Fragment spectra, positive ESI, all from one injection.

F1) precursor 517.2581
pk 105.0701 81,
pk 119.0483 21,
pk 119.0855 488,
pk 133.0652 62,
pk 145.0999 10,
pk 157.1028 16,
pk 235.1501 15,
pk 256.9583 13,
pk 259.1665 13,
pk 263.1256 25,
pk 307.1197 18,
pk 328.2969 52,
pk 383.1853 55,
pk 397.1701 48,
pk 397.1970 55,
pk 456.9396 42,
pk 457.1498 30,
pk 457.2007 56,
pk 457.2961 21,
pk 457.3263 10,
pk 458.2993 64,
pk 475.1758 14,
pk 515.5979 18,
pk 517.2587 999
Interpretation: Fragments with one fitting formula: 119.0855 C9H11+, 105.0701 C8H9+. Observed at 1.9 min.

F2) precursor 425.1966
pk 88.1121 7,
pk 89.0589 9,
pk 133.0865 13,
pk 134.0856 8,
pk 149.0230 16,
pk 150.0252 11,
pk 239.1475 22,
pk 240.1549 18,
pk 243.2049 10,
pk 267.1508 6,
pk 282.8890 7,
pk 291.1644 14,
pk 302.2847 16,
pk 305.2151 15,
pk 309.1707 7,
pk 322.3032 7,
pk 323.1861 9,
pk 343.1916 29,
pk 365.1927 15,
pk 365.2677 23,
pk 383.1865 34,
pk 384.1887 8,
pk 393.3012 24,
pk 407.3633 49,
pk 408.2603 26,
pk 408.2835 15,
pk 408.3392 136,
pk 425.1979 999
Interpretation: Neutral losses: C2H2O to 383.1865. Fragments with one fitting formula: 133.0865 C6H13O3+, 89.0589 C4H9O2+. Observed at 1.8 min.

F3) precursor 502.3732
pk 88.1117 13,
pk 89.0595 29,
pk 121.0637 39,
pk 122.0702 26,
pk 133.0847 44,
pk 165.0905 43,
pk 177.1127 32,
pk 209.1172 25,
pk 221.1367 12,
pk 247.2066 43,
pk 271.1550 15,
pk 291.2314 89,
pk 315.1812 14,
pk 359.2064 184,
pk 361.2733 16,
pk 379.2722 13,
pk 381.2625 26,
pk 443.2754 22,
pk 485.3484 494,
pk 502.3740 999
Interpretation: Ion C27H52NO7+, likely [M+NH4]+ of C27H48O7; structure open. Observed at 1.6 min.
Possible structures for C27H48O7 [M+NH4]+ (probability): CCCCCCC(C)(C)c1ccc(OCCOCCOCCOCCOCCOCCO)cc1, p=0.13; CCCCCCCCCc1ccc(OCCOCCOCCOCCOCCOCCO)cc1, p=0.12; other, p=0.75
Peak formulas, by exact mass: 121.0637: C8H9O+; 165.0905: C10H13O2+; 209.1172: C12H17O3+; 247.2066: C17H27O+; 359.2064: C18H31O7+ (loss of C9H21N); 485.3484: C27H49O7+ (loss of NH3); 502.3740: C27H52NO7+ precursor

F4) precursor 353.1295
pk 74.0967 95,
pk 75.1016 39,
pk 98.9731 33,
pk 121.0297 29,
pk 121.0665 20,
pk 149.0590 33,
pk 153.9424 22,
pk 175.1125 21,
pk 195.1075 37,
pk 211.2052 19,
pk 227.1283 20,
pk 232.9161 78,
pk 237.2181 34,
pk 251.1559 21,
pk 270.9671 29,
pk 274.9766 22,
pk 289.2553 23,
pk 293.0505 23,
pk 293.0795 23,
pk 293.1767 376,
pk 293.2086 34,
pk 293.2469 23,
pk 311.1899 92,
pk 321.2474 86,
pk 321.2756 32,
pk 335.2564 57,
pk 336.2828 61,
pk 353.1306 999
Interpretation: Ion formula probably C23H22KO+. This ion alone may not settle the call. Observed at 1.5 min.

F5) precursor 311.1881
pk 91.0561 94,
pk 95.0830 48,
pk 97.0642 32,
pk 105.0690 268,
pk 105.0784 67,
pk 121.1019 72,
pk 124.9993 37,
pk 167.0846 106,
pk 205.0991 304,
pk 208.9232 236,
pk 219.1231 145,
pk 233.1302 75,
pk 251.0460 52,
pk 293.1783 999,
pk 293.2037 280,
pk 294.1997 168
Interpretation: Neutral losses: H2O to 293.1783. Fragments with one fitting formula: 121.1019 C9H13+. Observed at 1.7 min.

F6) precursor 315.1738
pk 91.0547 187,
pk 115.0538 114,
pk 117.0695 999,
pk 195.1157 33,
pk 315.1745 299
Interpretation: Ion formula probably C23H23O+. Observed at 1.5 min.
Peak formulas, by exact mass: 91.0547: C7H7+; 115.0538: C9H7+; 117.0695: C9H9+ (loss of C14H14O); 315.1745: C23H23O+ precursor

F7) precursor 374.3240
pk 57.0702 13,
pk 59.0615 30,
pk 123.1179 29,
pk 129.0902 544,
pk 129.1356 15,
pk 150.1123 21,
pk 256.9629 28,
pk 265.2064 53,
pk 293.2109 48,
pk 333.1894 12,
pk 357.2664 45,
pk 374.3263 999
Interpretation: Fragments with one fitting formula: 123.1179 C9H15+, 59.0615 C2H7N2+. Tentative formulas, best first: C21H44NO4+ (46% of fragment height). Observed at 1.5 min.

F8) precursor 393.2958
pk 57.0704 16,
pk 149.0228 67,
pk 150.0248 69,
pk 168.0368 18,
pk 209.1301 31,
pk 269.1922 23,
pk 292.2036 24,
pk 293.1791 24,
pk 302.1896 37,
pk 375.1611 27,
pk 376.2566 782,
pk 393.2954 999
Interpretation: Ion formula probably C22H42NaO4+. This ion alone may not settle the call. Observed at 1.7 min.

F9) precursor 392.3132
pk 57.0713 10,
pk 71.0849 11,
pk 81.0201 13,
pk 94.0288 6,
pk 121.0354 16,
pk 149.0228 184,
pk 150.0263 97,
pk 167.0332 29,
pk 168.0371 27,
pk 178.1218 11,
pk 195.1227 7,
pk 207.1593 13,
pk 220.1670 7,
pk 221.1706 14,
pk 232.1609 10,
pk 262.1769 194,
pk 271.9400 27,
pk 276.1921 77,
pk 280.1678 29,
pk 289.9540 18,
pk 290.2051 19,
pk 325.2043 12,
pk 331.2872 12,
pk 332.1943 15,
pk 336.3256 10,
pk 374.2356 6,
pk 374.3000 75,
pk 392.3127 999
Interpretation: Neutral losses: H2O to 374.3000. Fragments with one fitting formula: 71.0849 C5H11+. Observed at 1.9 min.

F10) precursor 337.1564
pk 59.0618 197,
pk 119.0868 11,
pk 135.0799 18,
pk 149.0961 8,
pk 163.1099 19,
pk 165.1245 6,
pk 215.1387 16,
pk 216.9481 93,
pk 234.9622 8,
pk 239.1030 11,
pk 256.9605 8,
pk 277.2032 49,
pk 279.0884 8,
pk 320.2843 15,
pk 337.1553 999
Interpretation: Ion formula probably C23H22NaO+. This ion alone may not settle the call. Observed at 1.6 min.

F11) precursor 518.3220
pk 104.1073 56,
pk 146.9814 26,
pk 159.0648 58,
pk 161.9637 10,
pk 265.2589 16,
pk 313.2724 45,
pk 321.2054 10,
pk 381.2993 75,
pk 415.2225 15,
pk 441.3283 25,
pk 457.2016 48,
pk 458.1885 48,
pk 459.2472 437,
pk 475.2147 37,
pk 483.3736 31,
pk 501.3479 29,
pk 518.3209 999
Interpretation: Likely the lipid LPC 16:0 (C24H50NO7P, [M+Na]+). Observed at 1.7 min.
Peak formulas, by exact mass: 104.1073: C5H14NO+; 146.9814: C2H5NaO4P+; 159.0648: C7H11O4+; 313.2724: C19H37O3+; 459.2472: C21H41NaO7P+ (loss of C3H9N); 518.3209: C24H50NNaO7P+ precursor

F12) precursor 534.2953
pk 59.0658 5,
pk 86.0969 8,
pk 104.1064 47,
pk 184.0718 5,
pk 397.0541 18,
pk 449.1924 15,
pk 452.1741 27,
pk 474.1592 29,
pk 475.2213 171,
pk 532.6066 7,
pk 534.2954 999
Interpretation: Ion C24H50KNO7P+, likely [M+K]+ of C24H50NO7P; structure open. Class: Glycerophospholipids. Observed at 1.6 min.
Peak formulas, by exact mass: 86.0969: C5H12N+; 104.1064: C5H14NO+; 475.2213: C21H41KO7P+ (loss of C3H9N); 534.2954: C24H50KNO7P+ precursor

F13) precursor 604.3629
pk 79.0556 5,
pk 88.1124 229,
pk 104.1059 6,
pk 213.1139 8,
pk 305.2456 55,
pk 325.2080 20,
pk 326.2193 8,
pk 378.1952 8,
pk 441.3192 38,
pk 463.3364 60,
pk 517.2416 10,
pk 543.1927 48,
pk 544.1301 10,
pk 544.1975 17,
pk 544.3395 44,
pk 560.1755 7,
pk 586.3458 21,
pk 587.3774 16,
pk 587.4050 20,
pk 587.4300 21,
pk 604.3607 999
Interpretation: Neutral losses: C2H4O2 to 544.3395. Fragments with one fitting formula: 88.1124 C5H14N+. Tentative formulas, best first: C30H55NO9P+ (67% of fragment height). Observed at 1.9 min.

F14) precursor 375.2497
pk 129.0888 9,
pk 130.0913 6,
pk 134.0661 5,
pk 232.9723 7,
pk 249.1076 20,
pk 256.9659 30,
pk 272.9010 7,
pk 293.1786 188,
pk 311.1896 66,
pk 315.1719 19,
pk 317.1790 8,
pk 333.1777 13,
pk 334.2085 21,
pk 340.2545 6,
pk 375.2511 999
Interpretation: Composition C21H36NaO4+; not identified further. This ion alone may not settle the call. Observed at 1.6 min.

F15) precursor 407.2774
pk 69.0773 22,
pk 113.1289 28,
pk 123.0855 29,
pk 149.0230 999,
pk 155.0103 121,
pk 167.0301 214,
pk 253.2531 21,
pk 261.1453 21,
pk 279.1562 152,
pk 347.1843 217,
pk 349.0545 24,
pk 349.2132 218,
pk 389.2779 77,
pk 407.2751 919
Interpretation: Ion formula probably C24H39O5+. A better scan would help confirm this. Observed at 1.7 min.
Peak formulas, by exact mass: 149.0230: C8H5O3+; 407.2751: C24H39O5+ precursor

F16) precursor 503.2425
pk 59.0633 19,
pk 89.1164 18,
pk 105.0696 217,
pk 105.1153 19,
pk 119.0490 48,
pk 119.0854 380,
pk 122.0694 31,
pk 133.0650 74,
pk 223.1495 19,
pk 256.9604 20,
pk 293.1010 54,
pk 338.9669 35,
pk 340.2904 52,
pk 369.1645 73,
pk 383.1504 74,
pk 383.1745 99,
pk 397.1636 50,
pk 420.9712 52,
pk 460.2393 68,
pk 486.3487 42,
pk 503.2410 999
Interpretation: Fragments with one fitting formula: 119.0854 C9H11+, 105.0696 C8H9+. Observed at 1.7 min.

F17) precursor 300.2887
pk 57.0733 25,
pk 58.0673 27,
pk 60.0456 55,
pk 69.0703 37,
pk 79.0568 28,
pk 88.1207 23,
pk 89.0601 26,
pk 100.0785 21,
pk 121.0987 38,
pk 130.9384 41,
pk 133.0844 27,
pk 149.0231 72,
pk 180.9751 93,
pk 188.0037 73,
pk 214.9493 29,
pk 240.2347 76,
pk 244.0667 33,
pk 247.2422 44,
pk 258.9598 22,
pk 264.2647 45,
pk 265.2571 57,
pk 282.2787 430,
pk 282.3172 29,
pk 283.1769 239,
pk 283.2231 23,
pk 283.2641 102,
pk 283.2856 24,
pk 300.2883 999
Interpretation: Composition C18H38NO2+; not identified further. Observed at 1.6 min.

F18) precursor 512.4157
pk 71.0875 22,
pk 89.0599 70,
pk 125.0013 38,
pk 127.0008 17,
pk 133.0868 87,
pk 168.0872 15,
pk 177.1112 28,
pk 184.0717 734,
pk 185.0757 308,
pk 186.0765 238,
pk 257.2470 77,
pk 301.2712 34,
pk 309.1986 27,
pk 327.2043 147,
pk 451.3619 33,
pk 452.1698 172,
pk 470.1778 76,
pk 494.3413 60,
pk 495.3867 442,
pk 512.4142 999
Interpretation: Neutral losses: NH3 to 495.3867. Fragments with one fitting formula: 89.0599 C4H9O2+. Observed at 1.8 min.

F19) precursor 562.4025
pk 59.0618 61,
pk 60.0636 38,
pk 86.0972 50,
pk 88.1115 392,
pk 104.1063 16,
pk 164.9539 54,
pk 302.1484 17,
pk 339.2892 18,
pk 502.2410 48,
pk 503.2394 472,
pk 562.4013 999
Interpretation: Fragments with one fitting formula: 88.1115 C5H14N+, 86.0972 C5H12N+. Observed at 1.7 min.

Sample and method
Species: Homo sapiens
Dose: 200 uM
Medium: delipidated serum DMEM
Genotype: GCKR P446L variant overexpression
Strain: Huh7 Lok cell line
Material: cells
Time: 24 h
Treatment: oleic acid
Method: QTOF positive mode
Project: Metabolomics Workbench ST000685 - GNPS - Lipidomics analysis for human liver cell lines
